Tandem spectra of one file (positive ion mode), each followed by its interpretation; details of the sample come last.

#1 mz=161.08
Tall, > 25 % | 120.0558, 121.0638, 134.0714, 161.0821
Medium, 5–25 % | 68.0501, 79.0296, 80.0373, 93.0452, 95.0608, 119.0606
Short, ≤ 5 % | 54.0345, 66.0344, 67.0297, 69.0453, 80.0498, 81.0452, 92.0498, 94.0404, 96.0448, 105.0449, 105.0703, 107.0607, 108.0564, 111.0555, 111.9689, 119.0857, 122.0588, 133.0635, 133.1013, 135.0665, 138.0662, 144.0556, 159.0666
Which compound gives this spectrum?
By mass alone: 107.0607 C6H7N2+, 96.0448 C5H6NO+, 95.0608 C5H7N2+, 93.0452 C5H5N2+, 81.0452 C4H5N2+, 79.0296 C4H3N2+, 68.0501 C4H6N+, 67.0297 C3H3N2+, 66.0344 C4H4N+. Elutes at 9.6 min.

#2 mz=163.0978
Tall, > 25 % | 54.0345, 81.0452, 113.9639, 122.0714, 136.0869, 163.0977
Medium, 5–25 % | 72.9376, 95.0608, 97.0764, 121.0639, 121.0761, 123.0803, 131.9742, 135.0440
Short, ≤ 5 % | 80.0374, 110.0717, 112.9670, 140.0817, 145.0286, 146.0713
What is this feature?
By mass alone: 136.0869 C7H10N3+, 123.0803 C8H11O+, 122.0714 C6H8N3+, 121.0761 C7H9N2+, 95.0608 C5H7N2+, 81.0452 C4H5N2+. Elutes at 9.6 min.

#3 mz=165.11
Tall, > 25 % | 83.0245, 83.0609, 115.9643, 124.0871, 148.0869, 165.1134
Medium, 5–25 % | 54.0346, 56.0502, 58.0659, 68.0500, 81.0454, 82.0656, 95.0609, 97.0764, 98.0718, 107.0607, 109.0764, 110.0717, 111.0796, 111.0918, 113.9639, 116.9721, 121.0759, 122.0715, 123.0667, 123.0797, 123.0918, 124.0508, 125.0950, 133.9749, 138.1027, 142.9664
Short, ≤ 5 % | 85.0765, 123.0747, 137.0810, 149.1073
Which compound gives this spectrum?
By mass alone: 111.0918 C6H11N2+, 98.0718 C4H8N3+, 97.0764 C5H9N2+, 83.0609 C4H7N2+, 82.0656 C5H8N+, 68.0500 C4H6N+. Elutes at 9.6 min.

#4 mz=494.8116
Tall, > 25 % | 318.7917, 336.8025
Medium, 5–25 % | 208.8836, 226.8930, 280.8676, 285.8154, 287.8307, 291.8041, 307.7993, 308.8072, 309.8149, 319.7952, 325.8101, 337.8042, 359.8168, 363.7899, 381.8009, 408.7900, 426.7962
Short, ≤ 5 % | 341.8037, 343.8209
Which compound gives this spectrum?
Reads as inorganic or metal-containing ion. Elutes at 9.6 min.

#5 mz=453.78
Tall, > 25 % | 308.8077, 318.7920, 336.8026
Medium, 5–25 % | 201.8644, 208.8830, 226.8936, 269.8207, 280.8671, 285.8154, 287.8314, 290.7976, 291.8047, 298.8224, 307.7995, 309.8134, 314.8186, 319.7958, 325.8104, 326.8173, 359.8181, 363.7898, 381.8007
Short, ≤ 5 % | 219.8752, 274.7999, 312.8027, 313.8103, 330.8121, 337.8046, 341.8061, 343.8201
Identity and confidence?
Reads as inorganic or metal-containing ion. Elutes at 9.7 min.

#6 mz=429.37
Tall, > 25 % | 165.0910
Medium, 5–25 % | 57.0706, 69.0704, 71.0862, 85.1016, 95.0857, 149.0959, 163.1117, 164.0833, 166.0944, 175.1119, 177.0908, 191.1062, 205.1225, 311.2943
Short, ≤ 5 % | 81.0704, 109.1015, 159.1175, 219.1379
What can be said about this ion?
By mass alone: 163.1117 C11H15O+, 149.0959 C10H13O+, 95.0857 C7H11+, 85.1016 C6H13+, 71.0862 C5H11+, 69.0704 C5H9+. Elutes at 9.6 min.

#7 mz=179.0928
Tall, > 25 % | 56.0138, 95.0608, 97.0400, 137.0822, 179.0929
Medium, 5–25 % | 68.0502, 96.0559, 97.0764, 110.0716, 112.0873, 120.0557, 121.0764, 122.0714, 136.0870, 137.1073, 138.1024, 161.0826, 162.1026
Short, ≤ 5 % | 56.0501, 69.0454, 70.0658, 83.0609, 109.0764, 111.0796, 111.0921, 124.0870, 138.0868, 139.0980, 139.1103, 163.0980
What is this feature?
By mass alone: 161.0826 C8H9N4+, 137.0822 C6H9N4+, 136.0870 C7H10N3+, 122.0714 C6H8N3+, 121.0764 C7H9N2+, 120.0557 C6H6N3+, 112.0873 C5H10N3+, 110.0716 C5H8N3+, 97.0764 C5H9N2+, 97.0400 C4H5N2O+, 96.0559 C4H6N3+, 95.0608 C5H7N2+. Elutes at 9.6 min.

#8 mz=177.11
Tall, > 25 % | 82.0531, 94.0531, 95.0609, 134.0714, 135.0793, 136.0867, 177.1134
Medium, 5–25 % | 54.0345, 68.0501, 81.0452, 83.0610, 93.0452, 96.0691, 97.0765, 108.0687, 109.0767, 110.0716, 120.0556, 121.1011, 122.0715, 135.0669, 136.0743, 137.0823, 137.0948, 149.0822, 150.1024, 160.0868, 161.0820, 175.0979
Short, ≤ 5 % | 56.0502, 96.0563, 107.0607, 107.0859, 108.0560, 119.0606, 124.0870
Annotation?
By mass alone: 110.0716 C5H8N3+, 109.0767 C6H9N2+, 97.0765 C5H9N2+, 95.0609 C5H7N2+, 83.0610 C4H7N2+, 81.0452 C4H5N2+. Elutes at 9.6 min.

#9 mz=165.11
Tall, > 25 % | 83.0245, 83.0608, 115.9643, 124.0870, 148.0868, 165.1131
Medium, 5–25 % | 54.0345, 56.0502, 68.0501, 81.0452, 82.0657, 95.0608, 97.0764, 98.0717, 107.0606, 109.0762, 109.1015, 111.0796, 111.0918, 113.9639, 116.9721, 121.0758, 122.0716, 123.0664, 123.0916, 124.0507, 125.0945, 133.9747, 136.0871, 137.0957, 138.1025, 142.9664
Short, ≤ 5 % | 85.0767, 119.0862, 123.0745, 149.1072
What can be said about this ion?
By mass alone: 111.0918 C6H11N2+, 98.0717 C4H8N3+, 97.0764 C5H9N2+, 85.0767 C4H9N2+, 83.0608 C4H7N2+, 82.0657 C5H8N+, 68.0501 C4H6N+. Elutes at 9.6 min.

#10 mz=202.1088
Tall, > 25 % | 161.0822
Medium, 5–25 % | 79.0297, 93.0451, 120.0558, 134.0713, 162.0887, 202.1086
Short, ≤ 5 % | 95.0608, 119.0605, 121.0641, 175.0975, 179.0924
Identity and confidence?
By mass alone: 161.0822 C8H9N4+, 134.0713 C7H8N3+, 120.0558 C6H6N3+, 93.0451 C5H5N2+, 79.0297 C4H3N2+. Elutes at 9.6 min.

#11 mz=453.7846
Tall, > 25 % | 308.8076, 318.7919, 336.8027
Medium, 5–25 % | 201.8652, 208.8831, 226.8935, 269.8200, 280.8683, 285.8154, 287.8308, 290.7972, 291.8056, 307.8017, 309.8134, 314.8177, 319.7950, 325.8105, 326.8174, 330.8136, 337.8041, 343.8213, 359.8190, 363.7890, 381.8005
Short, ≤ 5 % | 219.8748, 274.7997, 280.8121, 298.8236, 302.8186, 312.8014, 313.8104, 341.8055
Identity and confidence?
Reads as inorganic or metal-containing ion. Elutes at 9.6 min.

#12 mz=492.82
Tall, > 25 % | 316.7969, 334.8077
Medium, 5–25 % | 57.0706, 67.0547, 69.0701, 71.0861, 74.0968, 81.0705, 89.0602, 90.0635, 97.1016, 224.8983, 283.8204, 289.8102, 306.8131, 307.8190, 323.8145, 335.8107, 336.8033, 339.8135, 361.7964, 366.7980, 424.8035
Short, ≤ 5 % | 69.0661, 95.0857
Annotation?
Reads as inorganic or metal-containing ion. Elutes at 9.7 min.

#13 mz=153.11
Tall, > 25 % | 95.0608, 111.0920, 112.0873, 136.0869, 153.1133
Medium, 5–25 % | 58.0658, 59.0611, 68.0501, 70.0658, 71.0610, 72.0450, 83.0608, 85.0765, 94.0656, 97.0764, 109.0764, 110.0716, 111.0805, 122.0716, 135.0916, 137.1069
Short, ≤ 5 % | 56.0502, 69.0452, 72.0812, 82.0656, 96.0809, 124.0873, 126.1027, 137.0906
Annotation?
By mass alone: 85.0765 C4H9N2+, 71.0610 C3H7N2+, 70.0658 C4H8N+. Elutes at 9.6 min.

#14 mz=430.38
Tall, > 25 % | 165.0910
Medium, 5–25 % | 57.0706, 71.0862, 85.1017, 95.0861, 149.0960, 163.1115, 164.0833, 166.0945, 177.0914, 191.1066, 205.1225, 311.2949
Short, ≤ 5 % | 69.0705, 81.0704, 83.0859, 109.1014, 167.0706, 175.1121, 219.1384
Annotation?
By mass alone: 163.1115 C11H15O+, 149.0960 C10H13O+, 95.0861 C7H11+, 85.1017 C6H13+. Elutes at 9.6 min.

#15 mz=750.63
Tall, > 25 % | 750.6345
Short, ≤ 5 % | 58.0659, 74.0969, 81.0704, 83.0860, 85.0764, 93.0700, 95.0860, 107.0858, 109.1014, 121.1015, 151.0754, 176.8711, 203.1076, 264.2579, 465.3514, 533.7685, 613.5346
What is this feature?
By mass alone: 109.1014 C8H13+, 107.0858 C8H11+, 95.0860 C7H11+, 93.0700 C7H9+, 85.0764 C4H9N2+, 83.0860 C6H11+, 81.0704 C6H9+, 74.0969 C4H12N+. Elutes at 9.6 min.

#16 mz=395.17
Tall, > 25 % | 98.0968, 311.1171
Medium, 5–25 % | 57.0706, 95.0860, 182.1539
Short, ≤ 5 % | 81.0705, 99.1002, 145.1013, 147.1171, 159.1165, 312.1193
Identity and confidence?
By mass alone: 98.0968 C6H12N+, 95.0860 C7H11+. Elutes at 9.6 min.

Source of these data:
Species: Euphorbiaceae
MS platform: Q-Exactive Plus
Preparation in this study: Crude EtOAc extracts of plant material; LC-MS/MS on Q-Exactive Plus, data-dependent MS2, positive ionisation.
Extract: ethyl acetate
Material: plant crude extract
Setting: New Caledonia
Method: Q-Exactive Plus, ddMS2, positive mode
Data set: New Caledonian Euphorbiaceae part2
